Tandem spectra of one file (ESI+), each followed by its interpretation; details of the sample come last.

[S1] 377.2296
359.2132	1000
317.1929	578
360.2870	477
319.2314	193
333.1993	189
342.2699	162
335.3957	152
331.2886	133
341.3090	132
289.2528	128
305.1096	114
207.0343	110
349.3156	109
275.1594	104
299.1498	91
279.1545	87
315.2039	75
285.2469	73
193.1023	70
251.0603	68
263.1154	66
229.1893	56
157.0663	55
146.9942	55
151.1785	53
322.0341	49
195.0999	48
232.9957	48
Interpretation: Best ion formula, uncertain: C20H34NaO5+. This scan alone may not settle the call. Much of the strong signal is not assigned to this ion. tR 11 s.

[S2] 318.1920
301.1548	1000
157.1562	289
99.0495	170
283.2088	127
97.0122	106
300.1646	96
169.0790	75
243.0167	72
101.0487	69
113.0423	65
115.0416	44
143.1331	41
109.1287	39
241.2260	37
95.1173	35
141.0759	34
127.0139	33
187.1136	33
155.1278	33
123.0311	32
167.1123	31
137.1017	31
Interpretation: The ion is C15H28NO6+. This scan alone may not settle the call. tR 17 s.

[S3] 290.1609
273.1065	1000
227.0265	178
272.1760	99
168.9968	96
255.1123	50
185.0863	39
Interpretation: The ion is C13H24NO6+. This scan alone may not settle the call. Much of the strong signal is not assigned to this ion. tR 24 s.

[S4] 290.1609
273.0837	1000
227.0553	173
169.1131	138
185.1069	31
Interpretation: The ion is C13H24NO6+. This scan alone may not settle the call. Much of the strong signal is not assigned to this ion. tR 56 s.

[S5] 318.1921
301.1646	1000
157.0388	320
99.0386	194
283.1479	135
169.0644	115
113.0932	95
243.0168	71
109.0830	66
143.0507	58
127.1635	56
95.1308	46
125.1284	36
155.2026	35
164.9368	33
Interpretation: The ion is C15H28NO6+. This scan alone may not settle the call. tR 67 s.

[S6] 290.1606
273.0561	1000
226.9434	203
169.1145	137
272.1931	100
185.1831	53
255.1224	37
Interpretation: The ion is C13H24NO6+. This scan alone may not settle the call. Much of the strong signal is not assigned to this ion. tR 96 s.

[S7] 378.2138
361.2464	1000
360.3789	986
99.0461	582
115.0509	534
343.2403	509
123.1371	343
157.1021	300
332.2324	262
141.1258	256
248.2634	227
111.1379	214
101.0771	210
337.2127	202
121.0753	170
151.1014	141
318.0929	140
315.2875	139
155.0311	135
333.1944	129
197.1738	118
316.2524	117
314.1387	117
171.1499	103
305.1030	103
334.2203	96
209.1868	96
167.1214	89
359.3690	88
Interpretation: Best ion formula, uncertain: C17H32NO8+. This scan alone may not settle the call. tR 116 s.

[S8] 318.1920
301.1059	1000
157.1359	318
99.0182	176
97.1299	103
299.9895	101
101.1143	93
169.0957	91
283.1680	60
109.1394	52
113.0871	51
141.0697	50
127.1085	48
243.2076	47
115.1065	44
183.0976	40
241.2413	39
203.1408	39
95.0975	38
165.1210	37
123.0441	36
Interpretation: The ion is C15H28NO6+. This scan alone may not settle the call. Much of the strong signal is not assigned to this ion. tR 119 s.

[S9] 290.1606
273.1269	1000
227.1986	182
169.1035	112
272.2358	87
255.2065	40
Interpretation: The ion is C13H24NO6+. This scan alone may not settle the call. Much of the strong signal is not assigned to this ion. tR 124 s.

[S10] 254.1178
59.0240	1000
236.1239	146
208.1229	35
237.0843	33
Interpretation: Best ion formula, uncertain: C16H16NO2+. This scan alone may not settle the call. Much of the strong signal is not assigned to this ion. tR 133 s.

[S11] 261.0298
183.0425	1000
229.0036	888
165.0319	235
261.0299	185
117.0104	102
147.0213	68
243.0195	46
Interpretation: Reads as metal adduct ion. tR 138 s.

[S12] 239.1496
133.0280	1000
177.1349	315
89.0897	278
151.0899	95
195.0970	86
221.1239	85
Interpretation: The ion is C10H23O6+. This scan alone may not settle the call. Much of the strong signal is not assigned to this ion. tR 144 s.

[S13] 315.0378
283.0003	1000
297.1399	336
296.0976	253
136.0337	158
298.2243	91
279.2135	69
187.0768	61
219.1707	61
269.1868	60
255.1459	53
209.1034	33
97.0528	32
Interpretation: Best ion formula, uncertain: C7H18NaO8P2+. This scan alone may not settle the call. tR 145 s.

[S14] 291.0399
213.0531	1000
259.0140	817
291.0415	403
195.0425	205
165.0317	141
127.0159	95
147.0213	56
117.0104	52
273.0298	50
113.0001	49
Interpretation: Reads as metal adduct ion. tR 146 s.

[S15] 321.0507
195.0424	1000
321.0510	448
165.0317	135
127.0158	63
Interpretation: Tentative formulas, best first: C8H19O9P2+ 0.86. If right, neutral C8H18O9P2, [M+H]+. Assuming C8H19O9P2+: fragments: 195.0424 C6H12O5P+, 165.0317 C5H10O4P+, 127.0158 C2H8O4P+. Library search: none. tR 147 s.

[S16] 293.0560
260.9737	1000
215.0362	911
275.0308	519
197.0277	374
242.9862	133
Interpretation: Best ion formula, uncertain: C7H19O8P2+. Another ion of the same compound would help confirm this. Much of the strong signal is not assigned to this ion. tR 148 s.

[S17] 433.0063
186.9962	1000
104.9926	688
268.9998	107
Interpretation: Probably not a sample metabolite as such: salt cluster ion, C10H15O10Na6+. tR 155 s.

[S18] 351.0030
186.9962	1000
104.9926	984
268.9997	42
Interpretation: Probably not a sample metabolite as such: salt cluster ion, C8H12O8Na5+. tR 158 s.

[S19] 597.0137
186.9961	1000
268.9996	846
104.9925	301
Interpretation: Probably not a sample metabolite as such: salt cluster ion, C14H21O14Na8+. tR 159 s.

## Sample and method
Acquired on: LTQ Velos ETD
Method: lipidomics LC-MS/MS positive mode
Run type: pooled QC
Study: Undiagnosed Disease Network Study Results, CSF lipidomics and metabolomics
